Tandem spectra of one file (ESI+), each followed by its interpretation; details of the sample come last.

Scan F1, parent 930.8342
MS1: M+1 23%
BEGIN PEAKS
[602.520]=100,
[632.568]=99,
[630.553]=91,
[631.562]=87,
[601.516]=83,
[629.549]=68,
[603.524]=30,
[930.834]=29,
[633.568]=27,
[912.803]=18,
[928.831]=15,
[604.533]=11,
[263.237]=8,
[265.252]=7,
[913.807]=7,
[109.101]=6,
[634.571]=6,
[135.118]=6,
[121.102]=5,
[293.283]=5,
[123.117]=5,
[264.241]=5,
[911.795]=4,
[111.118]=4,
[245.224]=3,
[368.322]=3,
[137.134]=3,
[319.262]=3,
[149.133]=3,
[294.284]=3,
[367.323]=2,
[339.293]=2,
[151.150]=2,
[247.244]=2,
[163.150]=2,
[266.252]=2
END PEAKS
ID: The ion is C59H110NO6+. What was isolated is the M+2 isotope of that ion. Eluted at 9.3 min. Collision energy 20.

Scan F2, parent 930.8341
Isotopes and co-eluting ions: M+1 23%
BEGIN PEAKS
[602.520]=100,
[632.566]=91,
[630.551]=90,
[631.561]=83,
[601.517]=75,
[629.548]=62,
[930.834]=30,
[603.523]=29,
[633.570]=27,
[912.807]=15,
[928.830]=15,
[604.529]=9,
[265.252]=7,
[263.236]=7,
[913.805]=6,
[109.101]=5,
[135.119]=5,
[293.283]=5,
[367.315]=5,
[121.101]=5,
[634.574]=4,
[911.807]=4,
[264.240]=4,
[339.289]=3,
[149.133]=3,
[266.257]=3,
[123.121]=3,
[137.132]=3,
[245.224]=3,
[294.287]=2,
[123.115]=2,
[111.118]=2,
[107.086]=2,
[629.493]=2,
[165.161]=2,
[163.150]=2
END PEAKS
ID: The ion is C59H110NO6+. What was isolated is the M+2 isotope of that ion. Eluted at 9.4 min. Collision energy 20.

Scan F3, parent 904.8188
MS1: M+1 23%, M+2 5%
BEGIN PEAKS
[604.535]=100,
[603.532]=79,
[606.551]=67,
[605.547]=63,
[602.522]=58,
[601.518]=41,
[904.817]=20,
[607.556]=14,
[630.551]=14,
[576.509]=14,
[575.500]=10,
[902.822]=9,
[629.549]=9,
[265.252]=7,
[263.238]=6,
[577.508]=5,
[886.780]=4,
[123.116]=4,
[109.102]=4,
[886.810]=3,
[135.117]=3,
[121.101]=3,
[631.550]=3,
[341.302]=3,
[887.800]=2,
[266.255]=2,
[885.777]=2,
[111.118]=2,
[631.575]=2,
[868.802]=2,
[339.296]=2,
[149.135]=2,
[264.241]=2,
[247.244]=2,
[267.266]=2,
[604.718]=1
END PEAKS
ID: Tentative composition C57H108NO6+. What was isolated is the M+2 isotope of that ion. Eluted at 9.4 min. Collision energy 20.

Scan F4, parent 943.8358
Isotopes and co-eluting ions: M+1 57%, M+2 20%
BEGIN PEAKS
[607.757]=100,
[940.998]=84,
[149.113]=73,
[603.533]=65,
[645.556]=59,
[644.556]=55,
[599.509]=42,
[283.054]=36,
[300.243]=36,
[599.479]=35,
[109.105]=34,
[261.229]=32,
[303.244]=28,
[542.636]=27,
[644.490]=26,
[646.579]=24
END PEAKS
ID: The ion is C59H111N2O6+. Another ion of the same compound would help confirm this. Eluted at 9.4 min. Collision energy 20.

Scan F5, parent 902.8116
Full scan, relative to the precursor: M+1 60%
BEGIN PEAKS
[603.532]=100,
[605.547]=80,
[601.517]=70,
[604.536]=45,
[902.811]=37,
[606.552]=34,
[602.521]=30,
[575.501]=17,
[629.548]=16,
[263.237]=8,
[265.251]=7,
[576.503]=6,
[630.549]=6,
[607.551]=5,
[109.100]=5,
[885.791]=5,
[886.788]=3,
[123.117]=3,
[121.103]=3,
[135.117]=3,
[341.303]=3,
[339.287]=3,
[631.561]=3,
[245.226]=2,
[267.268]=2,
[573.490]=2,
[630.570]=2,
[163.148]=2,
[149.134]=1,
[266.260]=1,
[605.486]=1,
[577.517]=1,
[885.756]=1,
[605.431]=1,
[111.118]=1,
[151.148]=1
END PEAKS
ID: The ion is C57H108NO6+. A better scan would help confirm this. Eluted at 9.4 min. Collision energy 20.
Fragment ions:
- 109.100 C8H13+
- 263.237 C18H31O+
- 265.251 C18H33O+
- 575.501 C37H67O4+
- 601.517 C39H69O4+
- 603.532 C39H71O4+
- 605.547 C39H73O4+
- 629.548 C41H73O4+
- 885.791 C57H105O6+
- 902.811 C57H108NO6+ precursor

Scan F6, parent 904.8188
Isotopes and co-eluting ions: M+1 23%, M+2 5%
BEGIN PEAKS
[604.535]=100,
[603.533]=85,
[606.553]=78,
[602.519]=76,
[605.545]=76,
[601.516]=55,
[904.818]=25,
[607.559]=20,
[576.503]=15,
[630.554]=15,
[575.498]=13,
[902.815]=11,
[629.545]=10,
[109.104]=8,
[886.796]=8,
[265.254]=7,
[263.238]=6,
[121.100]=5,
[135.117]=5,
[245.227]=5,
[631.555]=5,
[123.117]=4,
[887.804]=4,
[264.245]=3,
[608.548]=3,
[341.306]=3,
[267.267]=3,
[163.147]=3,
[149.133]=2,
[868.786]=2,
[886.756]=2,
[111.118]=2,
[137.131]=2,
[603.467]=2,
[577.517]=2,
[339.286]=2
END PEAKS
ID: Tentative composition C57H108NO6+. What was isolated is the M+2 isotope of that ion. Eluted at 9.4 min. Collision energy 20.

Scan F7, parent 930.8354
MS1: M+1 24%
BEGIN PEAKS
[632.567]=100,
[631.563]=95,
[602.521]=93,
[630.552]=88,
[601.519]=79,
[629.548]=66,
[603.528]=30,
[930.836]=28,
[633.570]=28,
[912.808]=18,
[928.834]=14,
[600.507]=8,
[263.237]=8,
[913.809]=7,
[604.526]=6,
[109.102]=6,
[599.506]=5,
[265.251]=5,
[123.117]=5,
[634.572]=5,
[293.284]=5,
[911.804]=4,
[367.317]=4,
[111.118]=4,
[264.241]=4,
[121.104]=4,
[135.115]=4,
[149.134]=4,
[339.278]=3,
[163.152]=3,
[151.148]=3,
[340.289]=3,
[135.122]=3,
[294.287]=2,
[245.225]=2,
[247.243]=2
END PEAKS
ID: The ion is C59H110NO6+. Likely class: Glycerolipids. What was isolated is the M+2 isotope of that ion. Eluted at 9.4 min. Collision energy 20.

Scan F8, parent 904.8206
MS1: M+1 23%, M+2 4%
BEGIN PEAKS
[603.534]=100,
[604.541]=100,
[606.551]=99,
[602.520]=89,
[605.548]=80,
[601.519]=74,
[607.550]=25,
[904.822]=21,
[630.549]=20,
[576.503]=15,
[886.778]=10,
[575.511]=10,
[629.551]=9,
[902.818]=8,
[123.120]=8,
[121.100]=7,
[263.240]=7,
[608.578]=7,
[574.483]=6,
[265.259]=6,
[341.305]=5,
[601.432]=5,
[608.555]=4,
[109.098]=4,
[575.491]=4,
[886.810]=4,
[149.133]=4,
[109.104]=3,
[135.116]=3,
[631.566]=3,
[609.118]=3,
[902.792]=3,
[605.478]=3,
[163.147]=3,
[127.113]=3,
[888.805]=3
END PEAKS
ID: Tentative composition C57H108NO6+. Likely class: Glycerolipids. What was isolated is the M+2 isotope of that ion. Eluted at 9.4 min. Collision energy 20.

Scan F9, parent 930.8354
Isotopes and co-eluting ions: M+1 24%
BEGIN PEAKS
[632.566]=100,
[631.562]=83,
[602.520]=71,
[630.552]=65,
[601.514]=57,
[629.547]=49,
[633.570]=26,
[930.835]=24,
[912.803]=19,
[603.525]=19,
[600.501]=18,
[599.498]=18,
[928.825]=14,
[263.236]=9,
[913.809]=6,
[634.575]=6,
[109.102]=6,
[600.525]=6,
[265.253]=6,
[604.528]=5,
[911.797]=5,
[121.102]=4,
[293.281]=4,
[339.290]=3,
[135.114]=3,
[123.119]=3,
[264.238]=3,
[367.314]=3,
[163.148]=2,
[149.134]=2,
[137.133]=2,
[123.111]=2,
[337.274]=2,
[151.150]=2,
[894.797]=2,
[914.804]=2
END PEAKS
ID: The ion is C59H110NO6+. What was isolated is the M+2 isotope of that ion. Eluted at 9.4 min. Collision energy 20.

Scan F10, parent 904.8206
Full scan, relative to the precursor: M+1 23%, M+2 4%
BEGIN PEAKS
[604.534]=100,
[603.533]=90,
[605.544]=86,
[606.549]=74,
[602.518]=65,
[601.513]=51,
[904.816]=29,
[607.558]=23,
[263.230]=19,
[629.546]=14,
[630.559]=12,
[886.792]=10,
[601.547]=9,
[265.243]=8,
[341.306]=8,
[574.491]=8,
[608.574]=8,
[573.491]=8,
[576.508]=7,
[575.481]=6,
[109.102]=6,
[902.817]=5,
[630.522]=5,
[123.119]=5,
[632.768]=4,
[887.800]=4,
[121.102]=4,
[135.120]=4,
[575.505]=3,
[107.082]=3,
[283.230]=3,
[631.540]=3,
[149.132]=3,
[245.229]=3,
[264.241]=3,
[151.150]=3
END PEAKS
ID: The ion is C57H108NO6+. What was isolated is the M+2 isotope of that ion. Eluted at 9.4 min. Collision energy 20.

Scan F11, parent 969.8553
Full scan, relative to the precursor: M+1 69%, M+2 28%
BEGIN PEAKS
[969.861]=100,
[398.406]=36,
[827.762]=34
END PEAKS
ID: The ion is C61H113N2O6+. Another ion of the same compound would help confirm this. Eluted at 9.4 min. Collision energy 20.

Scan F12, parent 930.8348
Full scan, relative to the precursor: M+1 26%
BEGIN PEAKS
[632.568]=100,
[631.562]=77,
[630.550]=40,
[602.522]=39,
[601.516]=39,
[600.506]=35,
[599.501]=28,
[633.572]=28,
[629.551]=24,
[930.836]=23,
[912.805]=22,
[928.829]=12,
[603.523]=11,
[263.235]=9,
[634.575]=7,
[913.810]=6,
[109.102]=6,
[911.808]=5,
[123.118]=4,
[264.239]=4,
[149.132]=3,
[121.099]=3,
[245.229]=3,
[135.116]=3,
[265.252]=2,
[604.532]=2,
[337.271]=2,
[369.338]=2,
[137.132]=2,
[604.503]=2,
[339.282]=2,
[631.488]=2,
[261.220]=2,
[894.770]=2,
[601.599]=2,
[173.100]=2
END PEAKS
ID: The ion is C59H110NO6+. What was isolated is the M+2 isotope of that ion. Eluted at 9.4 min. Collision energy 20.

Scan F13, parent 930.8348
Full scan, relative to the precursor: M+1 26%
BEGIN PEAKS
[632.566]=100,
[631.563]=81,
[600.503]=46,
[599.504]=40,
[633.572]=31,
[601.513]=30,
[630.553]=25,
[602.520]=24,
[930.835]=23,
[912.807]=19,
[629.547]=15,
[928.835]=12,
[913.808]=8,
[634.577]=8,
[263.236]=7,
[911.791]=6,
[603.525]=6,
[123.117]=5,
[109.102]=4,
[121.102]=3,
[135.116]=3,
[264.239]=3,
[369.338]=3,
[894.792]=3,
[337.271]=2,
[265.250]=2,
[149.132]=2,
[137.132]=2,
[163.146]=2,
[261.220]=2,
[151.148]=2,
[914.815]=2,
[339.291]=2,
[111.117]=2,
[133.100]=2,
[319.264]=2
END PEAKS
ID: The ion is C59H110NO6+. What was isolated is the M+2 isotope of that ion. Eluted at 9.4 min. Collision energy 20.

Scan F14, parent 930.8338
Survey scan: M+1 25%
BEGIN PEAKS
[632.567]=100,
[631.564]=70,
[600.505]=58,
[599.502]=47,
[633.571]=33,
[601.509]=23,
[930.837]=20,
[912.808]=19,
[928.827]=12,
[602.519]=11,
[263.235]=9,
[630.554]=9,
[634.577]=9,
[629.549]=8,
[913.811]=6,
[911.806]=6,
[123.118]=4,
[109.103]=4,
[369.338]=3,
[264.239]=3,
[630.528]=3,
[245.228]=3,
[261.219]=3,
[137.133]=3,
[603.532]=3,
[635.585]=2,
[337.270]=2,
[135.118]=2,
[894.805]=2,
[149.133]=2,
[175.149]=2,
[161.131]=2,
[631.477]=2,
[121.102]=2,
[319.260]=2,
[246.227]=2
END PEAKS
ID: The ion is C59H110NO6+. What was isolated is the M+2 isotope of that ion. Eluted at 9.5 min. Collision energy 20.

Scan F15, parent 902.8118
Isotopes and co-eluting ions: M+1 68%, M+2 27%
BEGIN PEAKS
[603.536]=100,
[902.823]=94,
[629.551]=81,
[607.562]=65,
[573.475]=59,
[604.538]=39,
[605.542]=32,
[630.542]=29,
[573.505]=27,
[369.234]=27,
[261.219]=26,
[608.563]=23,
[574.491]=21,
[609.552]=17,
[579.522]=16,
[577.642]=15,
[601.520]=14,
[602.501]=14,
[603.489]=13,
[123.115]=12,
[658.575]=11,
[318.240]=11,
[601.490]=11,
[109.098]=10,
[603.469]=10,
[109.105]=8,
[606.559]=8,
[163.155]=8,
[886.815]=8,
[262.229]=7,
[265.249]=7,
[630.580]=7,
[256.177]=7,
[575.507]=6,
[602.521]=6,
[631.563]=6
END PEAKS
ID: Tentative composition C57H108NO6+. Eluted at 9.5 min. Collision energy 20.
Fragment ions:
- 261.219 C18H29O+
- 573.505 C34H69O6+
- 601.520 C39H69O4+
- 603.536 C39H71O4+
- 607.562 C39H75O4+
- 629.551 C41H73O4+
- 630.542 C40H72NO4+
- 630.580 C41H76NO3+
- 631.563 C41H75O4+
- 658.575 C42H76NO4+
- 902.823 C57H108NO6+ precursor

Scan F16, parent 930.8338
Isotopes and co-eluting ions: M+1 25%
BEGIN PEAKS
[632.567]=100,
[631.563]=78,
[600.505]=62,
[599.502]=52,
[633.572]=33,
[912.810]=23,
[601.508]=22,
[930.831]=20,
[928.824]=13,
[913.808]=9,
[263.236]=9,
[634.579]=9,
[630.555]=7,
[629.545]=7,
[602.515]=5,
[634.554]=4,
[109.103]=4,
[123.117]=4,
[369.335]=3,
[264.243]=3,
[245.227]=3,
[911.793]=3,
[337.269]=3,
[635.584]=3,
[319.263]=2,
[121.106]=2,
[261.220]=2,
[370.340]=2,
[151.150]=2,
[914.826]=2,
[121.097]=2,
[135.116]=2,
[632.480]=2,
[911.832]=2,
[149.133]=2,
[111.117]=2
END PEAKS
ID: The ion is C59H110NO6+. Likely class: Glycerolipids. What was isolated is the M+2 isotope of that ion. Eluted at 9.5 min. Collision energy 20.

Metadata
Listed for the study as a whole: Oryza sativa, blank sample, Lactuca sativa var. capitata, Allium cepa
Acquired on: Waters Xevo G2 Q-Tof
Sample metadata: organism: Fagopyrum esculentum; tissue: seed
Title: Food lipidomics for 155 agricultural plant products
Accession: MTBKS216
